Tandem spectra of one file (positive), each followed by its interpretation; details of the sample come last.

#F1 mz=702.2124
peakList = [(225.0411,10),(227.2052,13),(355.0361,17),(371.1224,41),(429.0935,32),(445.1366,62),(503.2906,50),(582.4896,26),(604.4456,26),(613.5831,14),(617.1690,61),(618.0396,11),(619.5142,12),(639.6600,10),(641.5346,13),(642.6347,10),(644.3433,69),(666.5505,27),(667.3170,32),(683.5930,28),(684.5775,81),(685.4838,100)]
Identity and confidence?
Reads as siloxane background ion. A better scan would help confirm this. RT 722 s.

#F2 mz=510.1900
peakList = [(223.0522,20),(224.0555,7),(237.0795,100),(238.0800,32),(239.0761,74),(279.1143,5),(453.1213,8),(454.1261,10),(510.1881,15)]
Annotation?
Candidate ion formulas, none certain: C23H32N3O8S+ 0.33. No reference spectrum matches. RT 725 s.

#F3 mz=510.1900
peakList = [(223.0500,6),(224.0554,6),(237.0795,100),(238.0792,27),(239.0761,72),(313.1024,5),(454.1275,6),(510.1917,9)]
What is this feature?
Candidate ion formulas, none certain: C23H32N3O8S+ 0.33. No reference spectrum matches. RT 738 s.

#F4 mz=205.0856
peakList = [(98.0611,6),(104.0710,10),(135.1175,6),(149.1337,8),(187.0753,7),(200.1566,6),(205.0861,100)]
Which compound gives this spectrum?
Tentative composition C12H13O3+. A better scan would help confirm this. RT 740 s.

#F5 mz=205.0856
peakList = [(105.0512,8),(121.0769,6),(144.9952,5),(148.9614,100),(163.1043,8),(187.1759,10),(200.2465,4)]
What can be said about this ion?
Tentative composition C12H13O3+. A better scan would help confirm this. Some main peaks are unassigned, so the spectrum may be mixed. RT 741 s.

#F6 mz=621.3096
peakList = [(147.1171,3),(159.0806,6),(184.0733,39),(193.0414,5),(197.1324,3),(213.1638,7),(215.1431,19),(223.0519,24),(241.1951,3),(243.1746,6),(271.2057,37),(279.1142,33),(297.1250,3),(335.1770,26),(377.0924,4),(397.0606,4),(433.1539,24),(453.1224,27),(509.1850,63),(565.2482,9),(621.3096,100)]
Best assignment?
Precursor loses C4H8 to 565.2482. Candidate ion formulas, none certain: C33H51O7P2+ 0.32. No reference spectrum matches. RT 741 s.

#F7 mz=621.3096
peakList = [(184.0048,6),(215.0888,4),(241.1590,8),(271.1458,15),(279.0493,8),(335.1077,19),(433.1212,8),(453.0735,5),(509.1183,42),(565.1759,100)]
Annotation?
The ion is C33H51O7P2+. A better scan would help confirm this. Some main peaks are unassigned, so the spectrum may be mixed. RT 742 s.

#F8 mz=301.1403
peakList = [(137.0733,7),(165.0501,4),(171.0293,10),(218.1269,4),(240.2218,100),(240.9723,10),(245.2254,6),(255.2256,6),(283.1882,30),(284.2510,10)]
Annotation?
The ion is C16H22NaO4+. Another ion of the same compound would help confirm this. RT 745 s.

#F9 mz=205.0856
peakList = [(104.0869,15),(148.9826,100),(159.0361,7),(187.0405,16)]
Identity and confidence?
Tentative composition C12H13O3+. A better scan would help confirm this. Some main peaks are unassigned, so the spectrum may be mixed. RT 750 s.

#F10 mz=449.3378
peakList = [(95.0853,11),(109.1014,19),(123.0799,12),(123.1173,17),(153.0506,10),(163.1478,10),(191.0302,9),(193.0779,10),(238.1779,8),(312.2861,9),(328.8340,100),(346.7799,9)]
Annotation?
By mass alone: 163.1478 C12H19+, 123.1173 C9H15+, 109.1014 C8H13+, 95.0853 C7H11+. No confident formula. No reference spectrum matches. RT 756 s.

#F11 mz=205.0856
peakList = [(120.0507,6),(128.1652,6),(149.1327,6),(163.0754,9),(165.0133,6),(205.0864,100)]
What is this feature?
C12H13O3+; most likely C12H12O3 as [M+H]+. No structure assigned. RT 760 s.

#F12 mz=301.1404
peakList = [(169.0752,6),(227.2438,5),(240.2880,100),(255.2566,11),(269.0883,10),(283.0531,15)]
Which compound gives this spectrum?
Tentative composition C16H22NaO4+. A better scan would help confirm this. RT 769 s.

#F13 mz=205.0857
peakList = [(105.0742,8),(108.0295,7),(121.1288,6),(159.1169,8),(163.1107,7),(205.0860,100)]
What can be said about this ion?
Tentative composition C12H13O3+. A better scan would help confirm this. RT 769 s.

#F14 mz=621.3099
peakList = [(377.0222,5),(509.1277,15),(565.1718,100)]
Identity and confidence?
The ion is C33H51O7P2+. A better scan would help confirm this. Some main peaks are unassigned, so the spectrum may be mixed. RT 772 s.

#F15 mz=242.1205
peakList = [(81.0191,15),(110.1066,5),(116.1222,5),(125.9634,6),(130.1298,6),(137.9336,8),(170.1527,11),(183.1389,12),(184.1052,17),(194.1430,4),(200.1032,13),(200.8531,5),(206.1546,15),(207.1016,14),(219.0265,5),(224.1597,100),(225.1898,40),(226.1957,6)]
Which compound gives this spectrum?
Tentative composition C12H20NO2S+. A better scan would help confirm this. Some main peaks are unassigned, so the spectrum may be mixed. RT 776 s.

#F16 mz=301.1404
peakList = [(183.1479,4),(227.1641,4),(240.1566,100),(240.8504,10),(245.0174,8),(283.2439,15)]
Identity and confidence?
The ion is C16H22NaO4+. Another ion of the same compound would help confirm this. RT 777 s.

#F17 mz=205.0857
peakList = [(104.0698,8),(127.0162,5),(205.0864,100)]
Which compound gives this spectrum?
Tentative composition C12H13O3+. A better scan would help confirm this. RT 778 s.

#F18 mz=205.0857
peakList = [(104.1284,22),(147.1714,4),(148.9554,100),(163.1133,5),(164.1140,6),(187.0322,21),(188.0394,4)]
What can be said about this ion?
Tentative composition C12H13O3+. A better scan would help confirm this. Some main peaks are unassigned, so the spectrum may be mixed. RT 778 s.

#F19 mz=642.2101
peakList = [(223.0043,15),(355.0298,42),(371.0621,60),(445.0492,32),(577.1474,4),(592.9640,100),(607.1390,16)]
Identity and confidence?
Reads as siloxane background ion. A better scan would help confirm this. RT 779 s.

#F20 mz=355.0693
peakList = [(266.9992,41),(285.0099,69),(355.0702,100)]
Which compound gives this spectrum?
Reads as siloxane background ion. RT 784 s.

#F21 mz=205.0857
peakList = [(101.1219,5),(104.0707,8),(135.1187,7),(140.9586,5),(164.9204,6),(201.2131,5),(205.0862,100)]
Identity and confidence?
Tentative composition C12H13O3+. A better scan would help confirm this. RT 791 s.

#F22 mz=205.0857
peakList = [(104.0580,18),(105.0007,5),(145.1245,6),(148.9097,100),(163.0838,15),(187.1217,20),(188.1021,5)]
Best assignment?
Tentative composition C12H13O3+. A better scan would help confirm this. Some main peaks are unassigned, so the spectrum may be mixed. RT 792 s.

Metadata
Organism: Homo sapiens
Acquired on: LTQ Velos ETD
Clinical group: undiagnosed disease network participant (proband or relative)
Material: blood plasma
Method: LC-MS/MS lipidomics, positive mode
Project: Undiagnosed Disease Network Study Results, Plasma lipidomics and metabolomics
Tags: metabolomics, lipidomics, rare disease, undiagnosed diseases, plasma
